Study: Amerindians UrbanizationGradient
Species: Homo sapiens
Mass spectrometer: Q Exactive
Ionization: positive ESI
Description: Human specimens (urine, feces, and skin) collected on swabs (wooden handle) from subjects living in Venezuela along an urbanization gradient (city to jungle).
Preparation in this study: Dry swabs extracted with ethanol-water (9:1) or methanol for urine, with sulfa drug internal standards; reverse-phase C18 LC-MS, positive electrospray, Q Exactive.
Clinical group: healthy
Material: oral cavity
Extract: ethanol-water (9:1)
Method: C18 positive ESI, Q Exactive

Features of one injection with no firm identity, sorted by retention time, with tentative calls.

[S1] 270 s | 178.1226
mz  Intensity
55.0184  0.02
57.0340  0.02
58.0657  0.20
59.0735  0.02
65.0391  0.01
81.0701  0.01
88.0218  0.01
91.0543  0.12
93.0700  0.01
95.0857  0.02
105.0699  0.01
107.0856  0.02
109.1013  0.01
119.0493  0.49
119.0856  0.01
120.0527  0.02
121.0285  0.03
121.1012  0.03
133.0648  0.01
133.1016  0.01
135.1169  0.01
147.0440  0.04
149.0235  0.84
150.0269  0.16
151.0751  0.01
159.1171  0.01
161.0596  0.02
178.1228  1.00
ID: Likely formula C11H16NO ([M]+, ion C11H16NO+).

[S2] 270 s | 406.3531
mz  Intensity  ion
57.0704  0.02
67.0546  0.01
69.0702  0.01
70.0655  0.05  C4H8N+
71.0860  0.01
72.0812  0.01
81.0702  0.01
84.0810  0.02
86.0965  0.01
88.0758  0.01
89.0598  0.04
93.0700  0.01
95.0856  0.01
99.0803  0.01
107.0856  0.01
109.0648  0.01
109.1013  0.01
114.0914  0.01
125.0959  0.01
132.1020  0.05  C6H14NO2+
133.0862  0.02
146.1176  0.06  C7H16NO2+
176.1282  0.01
177.1122  0.01
190.1436  0.01
212.2376  0.02
238.2530  0.01
256.2635  0.04  C16H34NO+ (C6H14O4 lost)
279.2320  0.01
300.2893  0.51  C18H38NO2+ (C4H10O3 lost)
301.2926  0.04
344.3163  0.22  C20H42NO3+ (C2H6O2 lost)
345.3195  0.02
353.2667  0.01
406.3533  1.00  C22H48NO5+ precursor
ID: [M+H]+ of C22H47NO5; a weak lead is CCCCCCCCCCCCN(CCOCCO)CCOCCOCCO or something close to it. Likely class: Organonitrogen compounds.
Possible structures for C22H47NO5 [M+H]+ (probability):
  CCCCCCCCCCCCN(CCOCCO)CCOCCOCCO (0.69)
  CCCCCCCCCCCCN(CCO)CCOCCOCCOCCO (0.03)
  other (0.28)

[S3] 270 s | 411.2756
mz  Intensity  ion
67.0547  0.06  C5H7+
69.0703  0.06  C5H9+
71.0495  0.09  C4H7O+
81.0702  0.12  C6H9+
85.0649  0.06  C5H9O+
89.0598  0.08
93.0700  0.08  C7H9+
95.0495  0.06  C6H7O+
95.0857  0.13  C7H11+
99.0442  0.27  C5H7O2+
99.0805  0.06  C6H11O+
107.0857  0.10  C8H11+
109.0650  0.10  C7H9O+
109.1014  0.10  C8H13+
119.0854  0.06  C9H11+
121.1013  0.06
123.0809  0.08  C8H11O+
125.0963  0.12  C8H13O+
127.1119  0.09  C8H15O+
133.1014  0.06  C10H13+
137.0962  0.07  C9H13O+
145.1016  0.07  C11H13+
147.1166  0.06  C11H15+
151.1116  0.06  C10H15O+
153.0912  0.05  C9H13O2+
155.1068  0.07  C9H15O2+
159.1167  0.06  C12H15+
163.1122  0.07  C11H15O+
171.1383  0.08  C10H19O2+
183.1380  0.15  C11H19O2+
187.1122  0.06  C13H15O+
205.1226  0.32  C13H17O2+
223.1331  0.37  C13H19O3+ (C10H20O3 lost)
375.2548  0.13  C23H35O4+ (2 H2O lost)
393.2665  0.08
411.2733  1.00  C23H39O6+ precursor
ID: Likely formula C23H38O6 ([M+H]+, ion C23H39O6+).

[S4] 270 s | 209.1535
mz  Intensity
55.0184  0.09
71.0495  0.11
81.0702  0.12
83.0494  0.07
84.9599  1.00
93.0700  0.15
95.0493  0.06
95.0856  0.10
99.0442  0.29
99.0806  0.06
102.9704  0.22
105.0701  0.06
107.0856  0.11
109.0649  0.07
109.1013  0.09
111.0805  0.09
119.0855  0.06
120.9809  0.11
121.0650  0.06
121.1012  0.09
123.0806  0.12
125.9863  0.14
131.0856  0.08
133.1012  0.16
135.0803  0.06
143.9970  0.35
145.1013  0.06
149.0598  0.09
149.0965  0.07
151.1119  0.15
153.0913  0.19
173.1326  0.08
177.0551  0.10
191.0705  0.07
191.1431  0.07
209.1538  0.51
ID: Likely formula C13H20O2 ([M+H]+, ion C13H21O2+).

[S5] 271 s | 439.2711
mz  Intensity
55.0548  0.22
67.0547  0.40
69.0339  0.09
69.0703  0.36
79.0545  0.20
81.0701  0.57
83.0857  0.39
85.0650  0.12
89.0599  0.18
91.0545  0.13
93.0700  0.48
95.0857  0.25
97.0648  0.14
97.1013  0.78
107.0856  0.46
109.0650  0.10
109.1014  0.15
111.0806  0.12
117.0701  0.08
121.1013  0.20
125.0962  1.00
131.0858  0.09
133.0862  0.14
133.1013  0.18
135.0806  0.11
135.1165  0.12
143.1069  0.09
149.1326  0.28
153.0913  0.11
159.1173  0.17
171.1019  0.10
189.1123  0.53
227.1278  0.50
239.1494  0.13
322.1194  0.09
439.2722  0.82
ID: Small ions: 171.1019 C9H15O3+, 159.1173 C12H15+, 149.1326 C11H17+, 143.1069 C8H15O2+, 135.1165 C10H15+, 135.0806 C9H11O+, 133.1013 C10H13+, 133.0862 C6H13O3+, 131.0858 C10H11+, 125.0962 C8H13O+, 117.0701 C9H9+, 111.0806 C7H11O+, 109.1014 C8H13+, 109.0650 C7H9O+, 107.0856 C8H11+, 97.1013 C7H13+, 97.0648 C6H9O+, 95.0857 C7H11+, 93.0700 C7H9+, 91.0545 C7H7+, 89.0599 C4H9O2+, 85.0650 C5H9O+, 83.0857 C6H11+, 81.0701 C6H9+, 79.0545 C6H7+, 69.0703 C5H9+, 69.0339 C4H5O+, 67.0547 C5H7+, 55.0548 C4H7+. Often a marker: 89.0599 (polyethylene glycol unit); isomers are possible. Candidate ion formulas, none certain: C24H39O7+ (100% of fragment height).

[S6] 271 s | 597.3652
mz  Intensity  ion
59.0497  0.04  C3H7O+
81.0702  0.06  C6H9+
83.0858  0.08  C6H11+
89.0598  0.04
93.0701  0.05  C7H9+
95.0858  0.08  C7H11+
97.1013  0.05  C7H13+
99.0444  0.06  C5H7O2+
107.0855  0.09  C8H11+
109.0649  0.04  C7H9O+
109.1013  0.04  C8H13+
111.0804  0.06  C7H11O+
121.1012  0.03
123.0805  0.04  C8H11O+
125.0961  0.14  C8H13O+
133.0859  0.03
133.1012  0.03  C10H13+
135.0804  0.04  C9H11O+
145.1015  0.03  C11H13+
147.1170  0.04  C11H15+
149.0964  0.04  C10H13O+
153.0913  0.03  C9H13O2+
163.1118  0.04  C11H15O+
165.0911  0.04  C10H13O2+
167.1073  0.04  C10H15O2+
189.1116  0.05  C9H17O4+
197.0790  0.08  C8H11N3O3+•
211.0942  0.07
213.1123  0.06  C11H17O4+
227.1278  0.06  C12H19O4+
353.2308  0.05  C18H31N3O4+•
409.1827  0.03
423.1969  0.06
439.2288  0.04  C30H31O3+ (C3H18N4O3 lost)
579.3474  0.05
597.3672  1.00  C33H49N4O6+ precursor
ID: Tentatively Stercobilinogen, CCC1C(=O)NC(Cc2[nH]c(Cc3[nH]c(CC4NC(=O)C(C)C4CC)c(C)c3CCC(=O)O)c(CCC(=O)O)c2C)C1C (C33H48N4O6, [M+H]+). This scan alone may not settle the call.
Possible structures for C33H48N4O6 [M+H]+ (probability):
  Stercobilinogen, CCC1C(=O)NC(Cc2[nH]c(Cc3[nH]c(CC4NC(=O)C(C)C4CC)c(C)c3CCC(=O)O)c(CCC(=O)O)c2C)C1C (0.66)
  other (0.34)

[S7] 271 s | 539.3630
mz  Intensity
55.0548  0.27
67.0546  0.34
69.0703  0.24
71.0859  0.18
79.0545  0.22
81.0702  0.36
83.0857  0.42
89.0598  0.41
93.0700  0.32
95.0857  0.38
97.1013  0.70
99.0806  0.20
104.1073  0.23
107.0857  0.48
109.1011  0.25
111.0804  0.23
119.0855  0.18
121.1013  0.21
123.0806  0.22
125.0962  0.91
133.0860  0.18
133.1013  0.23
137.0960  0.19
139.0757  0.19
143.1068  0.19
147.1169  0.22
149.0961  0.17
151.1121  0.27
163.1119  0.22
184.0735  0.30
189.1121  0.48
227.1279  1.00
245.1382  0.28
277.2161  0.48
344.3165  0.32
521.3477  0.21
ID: Small ions: 163.1119 C11H15O+, 151.1121 C10H15O+, 149.0961 C10H13O+, 147.1169 C11H15+, 143.1068 C8H15O2+, 137.0960 C9H13O+, 133.1013 C10H13+, 133.0860 C6H13O3+, 125.0962 C8H13O+, 123.0806 C8H11O+, 119.0855 C9H11+, 111.0804 C7H11O+, 109.1011 C8H13+, 107.0857 C8H11+, 104.1073 C5H14NO+, 99.0806 C6H11O+, 97.1013 C7H13+, 95.0857 C7H11+, 93.0700 C7H9+, 89.0598 C4H9O2+, 83.0857 C6H11+, 81.0702 C6H9+, 79.0545 C6H7+, 71.0859 C5H11+, 69.0703 C5H9+, 67.0546 C5H7+, 55.0548 C4H7+. Often a marker: 133.0860 (polyethylene glycol unit), 104.1073 (choline), 89.0598 (polyethylene glycol unit); isomers are possible.

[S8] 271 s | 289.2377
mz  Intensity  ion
55.0548  0.25  C4H7+
57.0705  0.31  C4H9+
67.0547  0.22  C5H7+
69.0703  0.76  C5H9+
71.0859  0.21  C5H11+
73.0651  0.25  C4H9O+
81.0701  0.55  C6H9+
83.0858  0.60  C6H11+
85.0650  0.22  C5H9O+
91.0542  0.17  C7H7+ (C9H26O4 lost)
93.0700  0.19  C7H9+ (C9H24O4 lost)
95.0856  0.59  C7H11+ (C9H22O4 lost)
97.1013  0.55  C7H13+ (C9H20O4 lost)
99.0806  0.23  C6H11O+ (C10H22O3 lost)
105.0700  0.17  C8H9+ (C8H24O4 lost)
107.0854  0.21  C8H11+ (C8H22O4 lost)
109.1013  0.42  C8H13+ (C8H20O4 lost)
111.1168  0.26  C8H15+ (C8H18O4 lost)
119.0856  0.29  C9H11+ (C7H22O4 lost)
121.1013  0.28
123.0806  0.15  C8H11O+ (C8H22O3 lost)
123.1170  0.24  C9H15+ (C7H18O4 lost)
125.0960  0.15  C8H13O+ (C8H20O3 lost)
133.1013  0.44  C10H13+ (C6H20O4 lost)
135.1168  0.29  C10H15+ (C6H18O4 lost)
137.0963  0.18  C9H13O+ (C7H20O3 lost)
137.1327  0.14  C10H17+ (C6H16O4 lost)
147.1169  0.36  C11H15+ (C5H18O4 lost)
149.1327  0.14  C11H17+ (C5H16O4 lost)
151.1120  0.16  C10H15O+ (C6H18O3 lost)
151.1481  0.18  C11H19+ (C5H14O4 lost)
161.1327  0.32
165.1277  0.15
193.1951  0.14  C14H25+ (C2H8O4 lost)
217.1954  1.00  C16H25+ (H8O4 lost)
235.2059  0.68  C16H27O+ (3 H2O lost)
ID: Likely formula C16H32O4 ([M+H]+, ion C16H33O4+). Likely class: Fatty Acyls.
Possible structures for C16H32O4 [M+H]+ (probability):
  10,16-dihydroxyhexadecanoic acid, O=C(O)CCCCCCCCC(O)CCCCCCO (0.13)
  9,16-dihydroxy-palmitic acid, O=C(O)CCCCCCCC(O)CCCCCCCO (0.05)
  11,16-dihydroxyhexadecanoic acid, O=C(O)CCCCCCCCCC(O)CCCCCO (0.03)
  other (0.79)

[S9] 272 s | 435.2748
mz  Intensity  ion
67.0548  0.04  C5H7+
81.0702  0.09  C6H9+
83.0493  0.04  C5H7O+
83.0858  0.04  C6H11+
93.0702  0.07  C7H9+
95.0857  0.10  C7H11+
97.0650  0.05  C6H9O+
97.1013  0.06  C7H13+
99.0440  0.09  C5H7O2+
99.0805  0.04  C6H11O+
107.0858  0.08  C8H11+
109.0649  0.06  C7H9O+
109.1015  0.08  C8H13+
111.0806  0.04  C7H11O+
118.0865  0.07
119.0856  0.05  C9H11+
121.1015  0.07
123.0804  0.06  C8H11O+
125.0963  0.13  C8H13O+
135.1170  0.05  C10H15+
137.0964  0.06  C9H13O+
145.1012  0.05  C11H13+
147.1170  0.05  C11H15+
149.0962  0.05  C10H13O+
155.1065  0.05  C9H15O2+
163.1116  0.07  C11H15O+
165.0913  0.05  C10H13O2+
189.1123  0.05  C9H17O4+
225.1111  0.07
227.1277  0.12  C12H19O4+
233.1153  0.13
245.1374  0.07
283.1537  0.04  C15H23O5+ (C10H16O lost)
328.2850  0.05
417.2621  0.04
435.2768  1.00  C25H39O6+ precursor
ID: Ion formula C25H39O6+; adduct and structure open. This scan alone may not settle the call.

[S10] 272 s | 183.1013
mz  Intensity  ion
67.0546  0.07  C5H7+ (C5H8O3 lost)
71.0495  0.07  C4H7O+ (C6H8O2 lost)
71.0860  0.04
72.9375  0.11
81.0700  0.14  C6H9+ (C4H6O3 lost)
83.0494  0.04  C5H7O+ (C5H8O2 lost)
85.0650  0.06  C5H9O+ (C5H6O2 lost)
90.9478  0.05
93.0700  0.16  C7H9+ (C3H6O3 lost)
95.0492  0.43  C6H7O+ (C4H8O2 lost)
95.0856  0.22  C7H11+ (C3H4O3 lost)
97.0648  0.19  C6H9O+ (C4H6O2 lost)
99.0442  0.16  C5H7O2+ (C5H8O lost)
109.1013  0.11  C8H13+ (C2H2O3 lost)
113.0963  0.04
113.9638  1.00
119.0856  0.12  C9H11+ (CH2O2 + H2O lost)
123.0442  0.62  C7H7O2+ (C3H8O lost)
123.0805  0.30  C8H11O+ (C2H4O2 lost)
123.1171  0.06
125.0598  0.34  C7H9O2+ (C3H6O lost)
127.0753  0.04
131.9744  0.49
133.0284  0.09
137.0600  0.04  C8H9O2+ (C2H6O lost)
137.0962  0.24  C9H13O+ (CH2O2 lost)
140.0467  0.14  C7H8O3+•
141.9587  0.15
147.0805  0.11  C10H11O+ (2 H2O lost)
147.1166  0.05
155.0705  0.20  C8H11O3+ (C2H4 lost)
155.1071  0.06  C9H15O2+ (CO lost)
159.9695  0.23
165.0913  0.32  C10H13O2+ (H2O lost)
165.1280  0.05
183.1019  0.20  C10H15O3+ precursor
ID: Likely formula C10H14O3 ([M+H]+, ion C10H15O3+).

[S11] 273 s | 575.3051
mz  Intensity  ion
55.0548  0.13  C4H7+
59.0497  0.07  C3H7O+
67.0546  0.08  C5H7+
69.0702  0.12  C5H9+
79.0544  0.05  C6H7+
81.0701  0.06  C6H9+
83.0857  0.36  C6H11+
93.0701  0.06  C7H9+
95.0858  0.05  C7H11+
97.0649  0.05  C6H9O+
97.1013  0.36  C7H13+
107.0856  0.15  C8H11+
111.0806  0.19  C7H11O+
125.0598  0.07  C7H9O2+
125.0962  0.57  C8H13O+
135.0805  0.06  C9H11O+
139.0755  0.12  C8H11O2+
143.0704  0.20  C7H11O3+
153.0912  0.16  C9H13O2+
157.0862  0.13  C8H13O3+
171.1018  0.09  C9H15O3+
175.0967  0.27  C8H15O4+
189.1122  0.44  C9H17O4+
199.0966  0.15  C10H15O4+
213.1123  0.48  C11H17O4+
227.1281  1.00  C12H19O4+
231.1220  0.06  C11H19O5+
245.1380  0.13  C12H21O5+
369.1913  0.14  C19H29O7+
383.2075  0.15  C20H31O7+ (C8H16O5 lost)
387.2018  0.24  C19H31O8+ (C9H16O4 lost)
397.2222  0.07  C21H33O7+ (C7H14O5 lost)
401.2177  0.18  C20H33O8+ (C8H14O4 lost)
415.2329  0.11  C21H35O8+ (C7H12O4 lost)
539.2843  0.07  C28H43O10+ (2 H2O lost)
557.2951  0.05  C28H45O11+ (H2O lost)
ID: Best ion formula, uncertain: C28H47O12+.

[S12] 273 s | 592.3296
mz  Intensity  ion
55.0548  0.07  C4H7+
67.0546  0.05  C5H7+
69.0703  0.06  C5H9+
79.0545  0.04
81.0701  0.04
83.0857  0.21  C6H11+
93.0700  0.04
97.1013  0.23  C7H13+
107.0856  0.08  C8H11+
109.1013  0.05  C8H13+
111.0805  0.12  C7H11O+
125.0598  0.05  C7H9O2+
125.0962  0.38  C8H13O+
135.0806  0.04  C9H11O+
139.0755  0.07  C8H11O2+
143.0704  0.14  C7H11O3+
153.0912  0.08  C9H13O2+
157.0862  0.07  C8H13O3+
171.1019  0.08  C9H15O3+
175.0967  0.16  C8H15O4+
189.1122  0.35  C9H17O4+
199.0965  0.14  C10H15O4+
213.1123  0.38  C11H17O4+
227.1281  1.00  C12H19O4+
228.1313  0.05
231.1226  0.05  C11H19O5+
245.1384  0.14  C12H21O5+
369.1912  0.12  C19H29O7+
383.2069  0.11  C20H31O7+
387.2016  0.25  C19H31O8+
397.2226  0.08  C21H33O7+ (C7H17NO5 lost)
399.2379  0.08  C21H35O7+ (C7H15NO5 lost)
401.2172  0.15  C20H33O8+ (C8H17NO4 lost)
415.2331  0.11  C21H35O8+ (C7H15NO4 lost)
539.2849  0.09  C28H43O10+ (2 H2O + NH3 lost)
557.2946  0.07  C28H45O11+ (H2O + NH3 lost)
ID: Best ion formula, uncertain: C28H50NO12+.

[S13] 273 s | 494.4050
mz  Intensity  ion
57.0704  0.03  C4H9+
70.0655  0.07  C4H8N+
71.0859  0.02  C5H11+
72.0811  0.02  C4H10N+
81.0700  0.01
84.0811  0.03  C5H10N+
86.0967  0.03  C5H12N+
88.0759  0.03  C4H10NO+
89.0599  0.11
95.0856  0.02  C7H11+
99.0442  0.01  C5H7O2+
102.0915  0.02  C5H12NO+
107.0856  0.02  C8H11+
109.0649  0.01
109.1015  0.01
114.0913  0.03  C6H12NO+
125.0963  0.02  C8H13O+
127.1117  0.01
132.1020  0.03  C6H14NO2+
133.0860  0.04
146.1177  0.03  C7H16NO2+
176.1291  0.02  C8H18NO3+
190.1438  0.02  C9H20NO3+
212.2375  0.03  C14H30N+
238.2532  0.02  C16H32N+
240.2701  0.01
256.2635  0.16  C16H34NO+
300.2894  0.29  C18H38NO2+ (C8H18O5 lost)
301.2933  0.02
344.3163  0.35  C20H42NO3+ (C6H14O4 lost)
345.3199  0.03
388.3424  0.21  C22H46NO4+ (C4H10O3 lost)
389.3457  0.02
432.3687  0.05  C24H50NO5+ (C2H6O2 lost)
476.3953  0.03  C26H54NO6+ (H2O lost)
494.4057  1.00  C26H56NO7+ precursor
ID: Likely formula C26H55NO7 ([M+H]+, ion C26H56NO7+). This scan alone may not settle the call.

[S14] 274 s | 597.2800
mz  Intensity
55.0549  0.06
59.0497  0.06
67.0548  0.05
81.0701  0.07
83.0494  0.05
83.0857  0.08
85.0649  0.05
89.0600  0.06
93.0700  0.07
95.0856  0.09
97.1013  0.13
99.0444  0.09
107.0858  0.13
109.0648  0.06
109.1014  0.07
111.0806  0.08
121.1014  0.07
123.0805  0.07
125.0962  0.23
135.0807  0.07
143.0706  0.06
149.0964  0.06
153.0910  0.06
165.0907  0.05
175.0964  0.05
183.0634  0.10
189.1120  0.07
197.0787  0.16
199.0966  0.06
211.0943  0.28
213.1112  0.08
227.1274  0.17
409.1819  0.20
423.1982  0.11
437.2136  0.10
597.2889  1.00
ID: Small ions: 149.0964 C10H13O+, 143.0706 C7H11O3+, 135.0807 C9H11O+, 125.0962 C8H13O+, 123.0805 C8H11O+, 111.0806 C7H11O+, 109.1014 C8H13+, 109.0648 C7H9O+, 107.0858 C8H11+, 99.0444 C5H7O2+, 97.1013 C7H13+, 95.0856 C7H11+, 93.0700 C7H9+, 89.0600 C4H9O2+, 85.0649 C5H9O+, 83.0857 C6H11+, 83.0494 C5H7O+, 81.0701 C6H9+, 67.0548 C5H7+, 59.0497 C3H7O+, 55.0549 C4H7+. Often a marker: 89.0600 (polyethylene glycol unit); isomers are possible.

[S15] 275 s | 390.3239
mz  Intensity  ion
57.0704  0.05  C4H9+
67.0546  0.03  C5H7+
70.0655  0.06  C4H8N+
71.0859  0.07  C5H11+
81.0701  0.04  C6H9+
83.0858  0.03  C6H11+
88.0758  0.11  C4H10NO+
93.0701  0.03  C7H9+
95.0856  0.05  C7H11+
97.1012  0.02  C7H13+
99.0442  0.04  C5H7O2+
99.0805  0.03  C6H11O+
102.0914  0.07  C5H12NO+
107.0857  0.02  C8H11+
109.1014  0.04  C8H13+
119.0857  0.02
121.1013  0.02
125.0963  0.02  C8H13O+
132.1019  0.02
137.0961  0.02  C9H13O+
146.1175  0.02
149.0235  0.16
151.1119  0.04  C10H15O+
155.1068  0.06  C9H15O2+
173.1178  0.02
174.1127  0.02
256.2635  0.55  C16H34NO+ (C5H10O4 lost)
257.2664  0.04
263.2004  0.11
281.2109  0.22
300.2893  0.11  C18H38NO2+ (C3H6O3 lost)
328.2846  0.16  C19H38NO3+ (C2H6O2 lost)
355.2101  0.02
355.2485  0.09
372.3112  0.04  C21H42NO4+ (H2O lost)
390.3218  1.00  C21H44NO5+ precursor
ID: Best ion formula, uncertain: C21H44NO5+.

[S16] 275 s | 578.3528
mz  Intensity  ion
55.0548  0.26  C4H7+
59.0497  0.43  C3H7O+
67.0546  0.12  C5H7+
69.0339  0.07  C4H5O+
69.0703  0.09  C5H9+
79.0545  0.10  C6H7+
81.0701  0.09  C6H9+
83.0494  0.13  C5H7O+
83.0857  0.64  C6H11+
93.0699  0.07  C7H9+
97.1013  0.67  C7H13+
107.0857  0.22  C8H11+
111.0805  0.37  C7H11O+
125.0962  1.00  C8H13O+
129.0910  0.17  C7H13O2+
135.0807  0.08  C9H11O+
139.0754  0.11  C8H11O2+
143.1067  0.13  C8H15O2+
153.0911  0.13  C9H13O2+
157.0862  0.21  C8H13O3+
171.1019  0.17  C9H15O3+
175.0967  0.52  C8H15O4+
189.1122  0.83  C9H17O4+
213.1123  0.56  C11H17O4+
227.1281  0.90  C12H19O4+
231.1230  0.17  C11H19O5+
245.1383  0.38  C12H21O5+
355.2120  0.40  C19H31O6+
369.2277  0.22  C20H33O6+
373.2225  0.44  C19H33O7+
383.2063  0.09
387.2382  0.33  C20H35O7+ (C8H17NO4 lost)
401.2170  0.33  C20H33O8+ (C8H19NO3 lost)
415.2322  0.15  C21H35O8+ (C7H17NO3 lost)
525.3061  0.22  C28H45O9+ (2 H2O + NH3 lost)
543.3164  0.24  C28H47O10+ (H2O + NH3 lost)
ID: Best ion formula, uncertain: C28H52NO11+.
